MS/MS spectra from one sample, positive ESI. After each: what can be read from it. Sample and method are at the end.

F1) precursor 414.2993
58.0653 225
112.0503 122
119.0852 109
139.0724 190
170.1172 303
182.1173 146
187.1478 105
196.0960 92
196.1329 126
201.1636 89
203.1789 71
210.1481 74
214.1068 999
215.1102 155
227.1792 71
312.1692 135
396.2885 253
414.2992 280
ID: Ion C26H40NO3+, likely [M+H]+ of C26H39NO3; structure open. It comes off at 20 s.

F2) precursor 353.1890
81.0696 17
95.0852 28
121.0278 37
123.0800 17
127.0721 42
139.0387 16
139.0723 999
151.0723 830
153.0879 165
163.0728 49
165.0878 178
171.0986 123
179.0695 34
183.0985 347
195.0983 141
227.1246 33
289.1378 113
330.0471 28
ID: Best ion formula, uncertain: C17H26N3O5+. What was isolated is the M+1 isotope of that ion. It comes off at 49 s.

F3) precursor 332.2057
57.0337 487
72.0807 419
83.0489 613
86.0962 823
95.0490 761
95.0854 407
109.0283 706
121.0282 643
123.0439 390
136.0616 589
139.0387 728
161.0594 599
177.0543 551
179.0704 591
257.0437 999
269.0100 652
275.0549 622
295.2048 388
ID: Best ion formula, uncertain: C16H30NO6+. A better scan would help confirm this. Confidence 0.77. It comes off at 41 s.
Fragment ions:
57.0337 = C3H5O+
83.0489 = C5H7O+
95.0490 = C6H7O+
95.0854 = C7H11+
109.0283 = C6H5O2+
121.0282 = C7H5O2+
123.0439 = C7H7O2+
139.0387 = C7H7O3+
161.0594 = C10H9O2+
177.0543 = C10H9O3+
179.0704 = C10H11O3+

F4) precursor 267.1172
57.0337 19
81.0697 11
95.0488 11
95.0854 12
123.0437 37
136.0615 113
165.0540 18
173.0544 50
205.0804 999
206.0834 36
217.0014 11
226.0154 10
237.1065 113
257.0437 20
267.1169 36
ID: Ion C8H16N6NaO3+, likely [M+Na]+ of C8H16N6O3; structure open. Confidence 0.79. It comes off at 37 s.
Fragment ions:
136.0615 = C5H6N5+
205.0804 = C6H10N6NaO+ loss of C2H6O2
237.1065 = C7H14N6NaO2+ loss of CH2O
267.1169 = precursor
Chance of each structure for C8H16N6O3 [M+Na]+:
COCN(COC)c1nc(N)nc(NCO)n1: 47%
COCNc1nc(NCO)nc(NCOC)n1: 10%
COCNc1nc(N)nc(N(CO)COC)n1: 5%
not listed: 38%

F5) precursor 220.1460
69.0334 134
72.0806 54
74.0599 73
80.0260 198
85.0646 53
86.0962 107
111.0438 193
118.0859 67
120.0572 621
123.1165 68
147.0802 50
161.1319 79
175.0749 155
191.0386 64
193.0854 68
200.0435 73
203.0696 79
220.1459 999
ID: Ion C11H23ClNO+, likely [M+H]+ of C11H22ClNO; structure open. Confidence 0.82. It comes off at 20 s.
Fragment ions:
69.0334 = C4H5O+
72.0806 = C4H10N+
74.0599 = C3H8NO+
80.0260 = C2H7ClN+
85.0646 = C5H9O+
86.0962 = C5H12N+
120.0572 = C5H11ClN+
123.1165 = C9H15+ loss of C2H8ClNO
220.1459 = precursor
Chance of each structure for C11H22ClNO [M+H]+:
CC1(C)CC(O)CC(C)(C)N1CCCl (in silico): 17%
not listed: 83%

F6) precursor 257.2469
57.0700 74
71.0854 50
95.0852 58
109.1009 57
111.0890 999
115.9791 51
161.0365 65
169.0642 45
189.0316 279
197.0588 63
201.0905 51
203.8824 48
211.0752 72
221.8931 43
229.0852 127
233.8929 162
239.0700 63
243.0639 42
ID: Best ion formula, uncertain: C16H33O2+. Some main peaks are unassigned, so the spectrum may be mixed. It comes off at 14 s.

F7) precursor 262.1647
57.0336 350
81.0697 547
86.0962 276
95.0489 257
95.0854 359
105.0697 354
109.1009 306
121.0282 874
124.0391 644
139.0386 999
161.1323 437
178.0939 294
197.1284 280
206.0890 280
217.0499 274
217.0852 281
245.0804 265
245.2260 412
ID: Best ion formula, uncertain: C12H24NO5+. This ion alone may not settle the call. Confidence 0.80. It comes off at 36 s.
Fragment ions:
57.0336 = C3H5O+
81.0697 = C6H9+
86.0962 = C5H12N+
95.0489 = C6H7O+
95.0854 = C7H11+
105.0697 = C8H9+
109.1009 = C8H13+
121.0282 = C7H5O2+
124.0391 = C6H6NO2+
139.0386 = C7H7O3+

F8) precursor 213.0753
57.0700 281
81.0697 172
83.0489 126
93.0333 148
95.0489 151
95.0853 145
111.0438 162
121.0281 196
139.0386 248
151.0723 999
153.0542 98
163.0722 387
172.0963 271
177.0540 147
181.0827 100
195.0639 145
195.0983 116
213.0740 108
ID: Composition C10H13O5+; not identified further. Confidence 0.98. It comes off at 38 s.
Fragment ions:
57.0700 = C4H9+
81.0697 = C6H9+
83.0489 = C5H7O+
93.0333 = C6H5O+
95.0489 = C6H7O+
95.0853 = C7H11+
111.0438 = C6H7O2+
121.0281 = C7H5O2+ loss of C3H8O3
139.0386 = C7H7O3+ loss of C3H6O2
153.0542 = C8H9O3+ loss of C2H4O2
177.0540 = C10H9O3+ loss of 2 H2O
195.0639 = C10H11O4+ loss of H2O
213.0740 = precursor

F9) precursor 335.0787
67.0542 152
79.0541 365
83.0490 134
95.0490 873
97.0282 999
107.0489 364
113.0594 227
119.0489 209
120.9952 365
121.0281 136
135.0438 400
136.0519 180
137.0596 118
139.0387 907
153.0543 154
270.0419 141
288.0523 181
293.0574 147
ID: Formula candidates: C13H19O8S+ (score 0.58, explains 89%). Top candidate: [M+H]+ of C13H18O8S. Under C13H19O8S+: fragments: 153.0543 C8H9O3+, 139.0387 C7H7O3+, 137.0596 C8H9O2+, 135.0438 C8H7O2+, 121.0281 C7H5O2+, 120.9952 C3H5O3S+, 119.0489 C8H7O+, 113.0594 C6H9O2+, 107.0489 C7H7O+, 97.0282 C5H5O2+, 95.0490 C6H7O+, 83.0490 C5H7O+, 79.0541 C6H7+, 67.0542 C5H7+. It comes off at 45 s.

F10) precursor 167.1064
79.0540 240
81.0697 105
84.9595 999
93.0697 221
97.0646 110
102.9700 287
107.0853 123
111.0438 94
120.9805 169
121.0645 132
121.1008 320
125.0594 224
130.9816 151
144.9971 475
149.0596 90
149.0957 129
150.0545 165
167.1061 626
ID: Composition C10H15O2+; not identified further. It comes off at 19 s.

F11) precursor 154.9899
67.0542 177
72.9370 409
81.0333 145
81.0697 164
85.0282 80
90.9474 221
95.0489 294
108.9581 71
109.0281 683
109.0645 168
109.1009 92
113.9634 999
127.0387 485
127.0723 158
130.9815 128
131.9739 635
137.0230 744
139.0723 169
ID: Likely iron adduct ion: FeC4H7N2O+. Confidence 0.93. It comes off at 27 s.

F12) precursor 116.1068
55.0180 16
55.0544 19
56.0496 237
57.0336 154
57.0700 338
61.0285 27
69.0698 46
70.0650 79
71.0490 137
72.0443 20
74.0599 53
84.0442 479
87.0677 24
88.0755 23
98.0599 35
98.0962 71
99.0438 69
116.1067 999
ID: Composition C6H14NO+; not identified further. Confidence 1.00. It comes off at 24 s.
Fragment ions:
56.0496 = C3H6N+ loss of C3H8O
57.0336 = C3H5O+ loss of C3H9N
57.0700 = C4H9+ loss of C2H5NO
69.0698 = C5H9+ loss of CH5NO
70.0650 = C4H8N+ loss of C2H6O
71.0490 = C4H7O+ loss of C2H7N
72.0443 = C3H6NO+ loss of C3H8
74.0599 = C3H8NO+ loss of C3H6
88.0755 = C4H10NO+ loss of C2H4
98.0962 = C6H12N+ loss of H2O
116.1067 = precursor

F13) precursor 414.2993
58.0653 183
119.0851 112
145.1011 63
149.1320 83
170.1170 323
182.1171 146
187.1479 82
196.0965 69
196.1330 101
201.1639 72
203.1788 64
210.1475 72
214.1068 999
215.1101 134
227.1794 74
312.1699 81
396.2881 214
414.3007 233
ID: Ion C26H40NO3+, likely [M+H]+ of C26H39NO3; structure open. It comes off at 37 s.

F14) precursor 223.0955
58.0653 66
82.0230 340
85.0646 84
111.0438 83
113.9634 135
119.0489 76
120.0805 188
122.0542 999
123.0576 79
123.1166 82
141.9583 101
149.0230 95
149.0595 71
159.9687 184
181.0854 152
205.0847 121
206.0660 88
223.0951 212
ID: Losses from the precursor: H2O to 205.0847, C2H2O to 181.0854. By mass alone: 123.1166 C9H15+, 120.0805 C8H10N+, 111.0438 C6H7O2+, 85.0646 C5H9O+, 58.0653 C3H8N+. Often a marker: 120.0805 (phenylalanine immonium); isomers are possible. It comes off at 33 s.

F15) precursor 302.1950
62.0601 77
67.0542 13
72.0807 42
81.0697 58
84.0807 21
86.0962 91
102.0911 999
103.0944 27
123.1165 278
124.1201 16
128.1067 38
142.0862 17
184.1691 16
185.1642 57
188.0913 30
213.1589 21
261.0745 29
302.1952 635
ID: Best ion formula, uncertain: C15H28NO5+. Confidence 0.74. It comes off at 46 s.
Fragment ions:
62.0601 = C2H8NO+
72.0807 = C4H10N+
81.0697 = C6H9+
86.0962 = C5H12N+
102.0911 = C5H12NO+
123.1165 = C9H15+
302.1952 = precursor
Chance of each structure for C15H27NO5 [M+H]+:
CC1(C)CC(OC(=O)CCC(=O)O)CC(C)(C)N1CCO: 18%
CCON1C(C)(C)CC(OC(=O)CCC(=O)O)CC1(C)C: 5%
not listed: 77%

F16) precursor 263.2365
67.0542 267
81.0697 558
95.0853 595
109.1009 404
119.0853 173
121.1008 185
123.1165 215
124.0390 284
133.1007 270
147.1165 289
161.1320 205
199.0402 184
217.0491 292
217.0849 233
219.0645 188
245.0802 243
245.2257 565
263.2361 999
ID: A weak lead: FA 18:2, C18H32O2, [M+H-H2O]+. Confidence 0.64. It comes off at 24 s.
Fragment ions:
67.0542 = C5H7+
81.0697 = C6H9+
95.0853 = C7H11+
109.1009 = C8H13+
119.0853 = C9H11+
121.1008 = C9H13+
123.1165 = C9H15+
133.1007 = C10H13+
147.1165 = C11H15+
161.1320 = C12H17+
245.2257 = C18H29+ loss of H2O
263.2361 = precursor

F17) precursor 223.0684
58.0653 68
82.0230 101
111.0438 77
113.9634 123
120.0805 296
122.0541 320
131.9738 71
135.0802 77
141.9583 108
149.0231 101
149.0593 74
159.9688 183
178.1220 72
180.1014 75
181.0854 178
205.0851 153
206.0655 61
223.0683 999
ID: Composition C8H12N2NaO4+; not identified further. This ion alone may not settle the call. It comes off at 36 s.

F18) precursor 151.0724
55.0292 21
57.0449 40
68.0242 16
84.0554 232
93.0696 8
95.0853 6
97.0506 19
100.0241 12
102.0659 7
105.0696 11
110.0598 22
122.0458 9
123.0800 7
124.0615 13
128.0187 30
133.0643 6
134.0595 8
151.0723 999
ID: By mass alone: 110.0598 C6H8NO+, 97.0506 C3H5N4+, 84.0554 C3H6N3+, 68.0242 C2H2N3+, 57.0449 C2H5N2+. It comes off at 16 s.

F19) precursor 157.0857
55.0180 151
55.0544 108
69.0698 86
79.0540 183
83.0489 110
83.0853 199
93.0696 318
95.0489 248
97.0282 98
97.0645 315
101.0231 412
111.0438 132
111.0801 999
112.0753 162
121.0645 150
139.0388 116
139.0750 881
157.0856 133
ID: Ion C8H13O3+, likely [M+H]+ of C8H12O3; structure open. Confidence 0.87. It comes off at 44 s.
Fragment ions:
55.0180 = C3H3O+
55.0544 = C4H7+
69.0698 = C5H9+ loss of C3H4O3
79.0540 = C6H7+ loss of C2H6O3
83.0489 = C5H7O+ loss of C3H6O2
83.0853 = C6H11+ loss of C2H2O3
93.0696 = C7H9+ loss of CH2O2 + H2O
95.0489 = C6H7O+ loss of C2H6O2
97.0282 = C5H5O2+ loss of C3H8O
97.0645 = C6H9O+ loss of C2H4O2
101.0231 = C4H5O3+ loss of C4H8
111.0438 = C6H7O2+ loss of C2H6O
111.0801 = C7H11O+ loss of CH2O2
121.0645 = C8H9O+ loss of 2 H2O
139.0750 = C8H11O2+ loss of H2O
157.0856 = precursor

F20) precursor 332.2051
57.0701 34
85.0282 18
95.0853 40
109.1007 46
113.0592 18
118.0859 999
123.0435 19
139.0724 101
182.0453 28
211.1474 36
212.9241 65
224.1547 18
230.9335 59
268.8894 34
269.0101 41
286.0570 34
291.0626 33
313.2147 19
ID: Best ion formula, uncertain: C16H30NO6+. A better scan would help confirm this. Confidence 0.78. It comes off at 19 s.
Fragment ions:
109.1007 = C8H13+

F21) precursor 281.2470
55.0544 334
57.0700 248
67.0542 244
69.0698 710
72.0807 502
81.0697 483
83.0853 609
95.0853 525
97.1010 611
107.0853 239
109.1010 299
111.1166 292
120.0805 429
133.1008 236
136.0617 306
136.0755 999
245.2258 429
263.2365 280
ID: Losses from the precursor: H2O to 263.2365, 2 H2O to 245.2258. By mass alone: 111.1166 C8H15+, 109.1010 C8H13+, 107.0853 C8H11+, 97.1010 C7H13+, 95.0853 C7H11+, 83.0853 C6H11+, 81.0697 C6H9+, 72.0807 C4H10N+, 69.0698 C5H9+, 67.0542 C5H7+, 57.0700 C4H9+, 55.0544 C4H7+. It comes off at 33 s.

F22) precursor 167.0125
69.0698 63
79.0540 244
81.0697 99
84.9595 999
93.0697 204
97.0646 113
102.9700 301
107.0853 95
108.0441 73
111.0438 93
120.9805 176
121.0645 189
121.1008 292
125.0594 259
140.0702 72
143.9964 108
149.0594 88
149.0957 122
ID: Likely calcium adduct ion: CaC5H7N2O2+. A better scan would help confirm this. Confidence 0.87. It comes off at 42 s.

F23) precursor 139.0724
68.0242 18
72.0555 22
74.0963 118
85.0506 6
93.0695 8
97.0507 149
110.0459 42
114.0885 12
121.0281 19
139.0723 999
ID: Ion C4H7N6+, likely [M+H]+ of C4H6N6; structure open. Confidence 0.87. It comes off at 17 s.
Chance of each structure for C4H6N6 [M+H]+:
6-(methylideneamino)-1,3,5-triazine-2,4-diamine, C=Nc1nc(N)nc(N)n1: 41%
5,6-diiminopyrimidine-2,4-diamine, N=C1N=C(N)N=C(N)C1=N: 12%
not listed: 47%

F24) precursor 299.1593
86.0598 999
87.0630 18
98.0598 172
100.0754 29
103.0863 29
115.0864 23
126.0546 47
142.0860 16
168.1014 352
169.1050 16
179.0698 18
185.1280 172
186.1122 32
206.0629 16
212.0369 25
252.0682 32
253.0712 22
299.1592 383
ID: Best ion formula, uncertain: C14H23N2O5+. Confidence 0.71. It comes off at 41 s.
Fragment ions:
86.0598 = C4H8NO+
98.0598 = C5H8NO+
126.0546 = C6H8NO2+
168.1014 = C9H14NO2+
185.1280 = C9H17N2O2+
299.1592 = precursor

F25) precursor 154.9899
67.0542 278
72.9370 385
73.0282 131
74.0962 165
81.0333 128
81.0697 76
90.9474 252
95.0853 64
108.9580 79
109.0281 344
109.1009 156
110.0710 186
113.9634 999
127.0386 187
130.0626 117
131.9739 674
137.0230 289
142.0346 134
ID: Likely iron adduct ion: FeC4H7N2O+. Confidence 0.93. It comes off at 14 s.

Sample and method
Organism: Alternaria
MS platform: Q Exactive
Sample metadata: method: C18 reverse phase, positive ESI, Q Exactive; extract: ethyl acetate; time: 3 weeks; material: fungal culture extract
Study: Chemical and Genetic Fungal Diversity
